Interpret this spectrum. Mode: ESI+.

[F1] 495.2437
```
(261.1488,100) C16H21O3+
(136.0744,98) C6H8N4+•
(207.1094,92) C6H15N4O4+
(235.1096,78) C15H13N3+•
(175.0037,78)
(267.0623,57) C11H11N2O6+
(261.1297,52)
(348.1960,36) C21H24N4O+•
(130.9982,33) C4H3O5+
(267.0481,29) C10H9N3O6+•
(477.2706,28)
(142.0920,27)
(385.0511,25)
(295.0475,25)
(310.1608,22) C11H24N3O7+
(265.1485,21)
(253.1447,20)
(403.0621,19)
(86.0975,18) C5H12N+
(339.0496,18)
(321.0502,17) C14H11NO8+•
(311.0574,17)
(251.0770,15)
(249.1553,15) C9H21N4O4+
(217.1548,14) C10H21N2O3+
(403.0891,13)
(367.0394,12)
(311.1837,11)
(295.0401,11)
(398.1557,6) C17H24N3O8+ (loss of C6H11N)
(211.1349,5)
(158.1171,4) C8H16NO2+
```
Best ion formula, uncertain: C23H35N4O8+. It comes off at 5.2 min.

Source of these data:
Source given for the study: vinegar
Acquired on: Agilent 5977B,  TripleTOF5600
Material: commercial vinegar
Data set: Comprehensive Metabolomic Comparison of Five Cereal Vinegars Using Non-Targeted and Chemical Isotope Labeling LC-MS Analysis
